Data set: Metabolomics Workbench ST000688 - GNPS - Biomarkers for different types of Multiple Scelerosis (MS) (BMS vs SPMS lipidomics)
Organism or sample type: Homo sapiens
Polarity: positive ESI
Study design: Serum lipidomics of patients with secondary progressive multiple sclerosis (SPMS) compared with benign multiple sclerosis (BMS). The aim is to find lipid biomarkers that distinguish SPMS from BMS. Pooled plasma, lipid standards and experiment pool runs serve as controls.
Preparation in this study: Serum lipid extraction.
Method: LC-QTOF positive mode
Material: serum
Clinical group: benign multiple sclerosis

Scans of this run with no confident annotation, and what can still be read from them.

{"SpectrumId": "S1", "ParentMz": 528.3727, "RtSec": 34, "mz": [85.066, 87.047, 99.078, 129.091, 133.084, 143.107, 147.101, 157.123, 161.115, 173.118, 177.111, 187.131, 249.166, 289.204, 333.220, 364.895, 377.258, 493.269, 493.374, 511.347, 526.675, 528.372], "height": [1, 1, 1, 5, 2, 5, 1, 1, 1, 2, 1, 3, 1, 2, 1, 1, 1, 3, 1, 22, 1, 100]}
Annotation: Neutral losses: NH3 to 511.347. By mass alone: 143.107 C8H15O2+. No confident formula. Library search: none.

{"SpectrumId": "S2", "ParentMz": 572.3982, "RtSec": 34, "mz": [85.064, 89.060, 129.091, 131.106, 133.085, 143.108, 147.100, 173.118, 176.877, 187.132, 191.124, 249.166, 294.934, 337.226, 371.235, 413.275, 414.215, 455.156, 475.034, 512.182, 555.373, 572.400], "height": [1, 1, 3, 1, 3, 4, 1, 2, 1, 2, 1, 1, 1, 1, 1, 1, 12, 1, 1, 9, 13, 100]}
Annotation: Neutral losses: NH3 to 555.373. By mass alone: 89.060 C4H9O2+. No confident formula. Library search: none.

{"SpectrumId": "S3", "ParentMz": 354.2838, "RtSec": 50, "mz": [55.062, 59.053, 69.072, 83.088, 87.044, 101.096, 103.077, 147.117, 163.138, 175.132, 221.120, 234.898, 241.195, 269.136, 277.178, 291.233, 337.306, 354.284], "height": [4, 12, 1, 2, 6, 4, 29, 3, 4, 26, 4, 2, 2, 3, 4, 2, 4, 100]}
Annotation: By mass alone: 147.117 C11H15+, 87.044 C4H7O2+. No confident formula. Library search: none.

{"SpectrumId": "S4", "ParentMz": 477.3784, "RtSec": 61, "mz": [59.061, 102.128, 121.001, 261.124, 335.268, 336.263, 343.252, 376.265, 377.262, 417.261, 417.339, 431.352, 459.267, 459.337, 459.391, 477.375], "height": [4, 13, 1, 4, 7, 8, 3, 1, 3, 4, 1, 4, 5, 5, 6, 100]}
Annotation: By mass alone: 102.128 C6H16N+, 59.061 C2H7N2+. No confident formula. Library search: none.

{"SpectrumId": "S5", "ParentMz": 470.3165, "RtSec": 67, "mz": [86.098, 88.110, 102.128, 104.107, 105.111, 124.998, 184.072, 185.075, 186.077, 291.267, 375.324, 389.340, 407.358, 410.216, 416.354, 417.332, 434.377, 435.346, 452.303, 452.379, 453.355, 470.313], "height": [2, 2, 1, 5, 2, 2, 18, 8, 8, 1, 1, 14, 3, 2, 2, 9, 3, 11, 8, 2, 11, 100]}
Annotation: Neutral losses: H2O to 452.303. By mass alone: 104.107 C5H14NO+, 102.128 C6H16N+. No confident formula. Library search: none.

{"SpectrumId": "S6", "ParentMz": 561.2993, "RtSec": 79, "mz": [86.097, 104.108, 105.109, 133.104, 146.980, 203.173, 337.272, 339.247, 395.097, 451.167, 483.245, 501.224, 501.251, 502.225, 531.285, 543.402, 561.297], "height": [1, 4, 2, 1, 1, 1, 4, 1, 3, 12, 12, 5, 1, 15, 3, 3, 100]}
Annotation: Neutral losses: C3H9N to 502.225. By mass alone: 104.108 C5H14NO+, 86.097 C5H12N+. No confident formula. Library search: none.

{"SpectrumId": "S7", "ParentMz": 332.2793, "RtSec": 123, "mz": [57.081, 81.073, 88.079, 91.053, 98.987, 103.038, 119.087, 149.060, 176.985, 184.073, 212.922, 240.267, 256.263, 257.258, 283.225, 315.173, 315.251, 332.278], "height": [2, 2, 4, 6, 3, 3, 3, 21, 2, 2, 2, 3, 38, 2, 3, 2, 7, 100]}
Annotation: Neutral losses: NH3 to 315.251. Formula candidates: C18H38NO4+ (score 0.88, explains 49%). If C18H38NO4+: main product ions: 315.251 C18H35O4+, 283.225 C17H31O3+, 256.263 C16H34NO+, 240.267 C16H34N+, 91.053 C7H7+. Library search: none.

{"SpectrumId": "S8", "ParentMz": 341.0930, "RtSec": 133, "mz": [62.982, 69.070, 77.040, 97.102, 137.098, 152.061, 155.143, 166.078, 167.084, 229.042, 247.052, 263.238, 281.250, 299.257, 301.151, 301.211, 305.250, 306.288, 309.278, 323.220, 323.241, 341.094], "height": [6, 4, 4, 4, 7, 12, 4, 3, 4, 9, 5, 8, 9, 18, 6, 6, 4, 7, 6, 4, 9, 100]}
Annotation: Tentative composition C19H18O4P+.

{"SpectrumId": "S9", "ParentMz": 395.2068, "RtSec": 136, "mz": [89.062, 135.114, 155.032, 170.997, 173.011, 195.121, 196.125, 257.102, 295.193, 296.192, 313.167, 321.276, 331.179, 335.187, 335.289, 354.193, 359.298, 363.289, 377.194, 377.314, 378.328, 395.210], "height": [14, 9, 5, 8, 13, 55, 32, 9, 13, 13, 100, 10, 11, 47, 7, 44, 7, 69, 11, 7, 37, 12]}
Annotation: Neutral losses: H2O to 377.194, C2H4O2 to 335.187. No confident formula. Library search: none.

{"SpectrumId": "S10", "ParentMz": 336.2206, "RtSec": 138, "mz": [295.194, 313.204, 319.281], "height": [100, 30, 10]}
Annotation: Formula candidates: C16H34NO4S+ (score 0.14, explains 45%). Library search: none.

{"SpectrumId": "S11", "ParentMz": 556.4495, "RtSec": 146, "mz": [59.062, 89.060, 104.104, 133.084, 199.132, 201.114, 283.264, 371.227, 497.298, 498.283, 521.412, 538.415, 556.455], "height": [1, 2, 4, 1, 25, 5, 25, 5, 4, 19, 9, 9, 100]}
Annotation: Neutral losses: H2O + NH3 to 521.412. By mass alone: 89.060 C4H9O2+. No confident formula. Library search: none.

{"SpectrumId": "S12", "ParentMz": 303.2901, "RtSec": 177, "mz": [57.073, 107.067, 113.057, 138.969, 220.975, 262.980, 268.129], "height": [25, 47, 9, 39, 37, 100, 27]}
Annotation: Tentative composition C18H39O3+. A better scan would help confirm this.

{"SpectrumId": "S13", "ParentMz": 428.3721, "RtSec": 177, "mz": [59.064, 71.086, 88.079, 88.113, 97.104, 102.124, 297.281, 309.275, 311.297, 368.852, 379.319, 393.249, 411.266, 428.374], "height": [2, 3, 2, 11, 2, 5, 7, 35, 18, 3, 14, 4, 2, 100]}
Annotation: Tentative composition C25H50NO4+. This spectrum alone may not be enough to confirm it.

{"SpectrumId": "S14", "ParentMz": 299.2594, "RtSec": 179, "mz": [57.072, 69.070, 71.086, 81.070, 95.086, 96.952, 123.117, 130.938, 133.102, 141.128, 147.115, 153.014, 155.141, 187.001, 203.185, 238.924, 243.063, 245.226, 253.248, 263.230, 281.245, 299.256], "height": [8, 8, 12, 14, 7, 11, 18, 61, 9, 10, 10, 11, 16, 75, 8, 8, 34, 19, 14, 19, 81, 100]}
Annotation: Ion formula C18H35O3+; adduct and structure open. A better scan would help confirm this.

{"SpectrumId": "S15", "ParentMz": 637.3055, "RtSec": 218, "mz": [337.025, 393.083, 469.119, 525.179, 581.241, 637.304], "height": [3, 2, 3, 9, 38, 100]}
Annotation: Tentative composition C33H51O8P2+. Another ion of the same compound would help confirm this. Confidence 0.55.
Peak formulas, by exact mass: 393.083 = C15H23O8P2+; 469.119 = C21H27O8P2+ (C12H24 lost); 525.179 = C25H35O8P2+ (C8H16 lost); 581.241 = C29H43O8P2+ (C4H8 lost); 637.304 = precursor

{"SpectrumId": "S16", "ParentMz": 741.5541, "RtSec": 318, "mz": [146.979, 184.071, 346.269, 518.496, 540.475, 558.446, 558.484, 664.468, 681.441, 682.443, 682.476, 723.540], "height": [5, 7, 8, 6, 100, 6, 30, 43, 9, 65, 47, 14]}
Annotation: A weak lead: SM 36:3;O4, C41H79N2O8P, [M+H-H2O]+. Confidence 0.52.
Peak formulas, by exact mass: 540.475 = C36H62NO2+; 664.468 = C38H67NO6P+ (C3H11NO lost); 682.476 = C38H69NO7P+ (C3H9N lost); 723.540 = C41H76N2O6P+ (H2O lost)

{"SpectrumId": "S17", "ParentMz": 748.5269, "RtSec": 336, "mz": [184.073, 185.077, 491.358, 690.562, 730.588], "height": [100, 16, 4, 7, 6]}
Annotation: Tentative composition C43H75NO7P+.
Peak formulas, by exact mass: 184.073 = C5H15NO4P+

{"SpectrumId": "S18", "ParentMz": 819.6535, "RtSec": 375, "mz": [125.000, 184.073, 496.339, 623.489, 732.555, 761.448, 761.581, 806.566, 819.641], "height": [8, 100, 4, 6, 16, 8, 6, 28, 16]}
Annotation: Tentative composition C45H92N2O8P+. Confidence 0.74.
Peak formulas, by exact mass: 125.000 = C2H6O4P+; 184.073 = C5H15NO4P+; 496.339 = C24H51NO7P+; 732.555 = C40H79NO8P+ (C5H13N lost); 761.581 = C41H82N2O8P+ (C4H10 lost)

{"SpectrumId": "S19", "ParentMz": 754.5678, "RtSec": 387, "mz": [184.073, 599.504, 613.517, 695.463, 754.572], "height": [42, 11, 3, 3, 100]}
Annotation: Tentative composition C43H81NO7P+.
Peak formulas, by exact mass: 184.073 = C5H15NO4P+; 599.504 = C39H67O4+ (C4H14NO3P lost); 613.517 = C40H69O4+ (C3H12NO3P lost); 754.572 = precursor

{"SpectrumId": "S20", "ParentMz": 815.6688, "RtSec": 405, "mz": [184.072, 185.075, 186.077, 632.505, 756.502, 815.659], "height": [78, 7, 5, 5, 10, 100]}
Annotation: Ion C46H92N2O7P+, likely [M+NH4]+ of C46H88NO7P; structure open. A better scan would help confirm this. Confidence 0.77.
Peak formulas, by exact mass: 184.072 = C5H15NO4P+; 632.505 = C35H71NO6P+ (C11H21NO lost); 815.659 = precursor

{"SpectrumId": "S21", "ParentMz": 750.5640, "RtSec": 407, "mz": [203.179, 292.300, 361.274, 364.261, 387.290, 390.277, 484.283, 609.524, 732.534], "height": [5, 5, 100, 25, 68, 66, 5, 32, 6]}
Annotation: Tentative composition C40H81NO9P+. Confidence 0.73.
Peak formulas, by exact mass: 203.179 = C15H23+; 292.300 = C20H38N+; 361.274 = C23H37O3+; 387.290 = C25H39O3+

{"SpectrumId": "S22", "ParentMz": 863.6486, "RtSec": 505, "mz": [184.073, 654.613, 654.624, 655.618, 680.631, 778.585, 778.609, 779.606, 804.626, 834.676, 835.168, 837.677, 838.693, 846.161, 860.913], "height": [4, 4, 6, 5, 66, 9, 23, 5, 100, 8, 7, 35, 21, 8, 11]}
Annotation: Tentative composition C53H92KO6+. Another ion of the same compound would help confirm this.
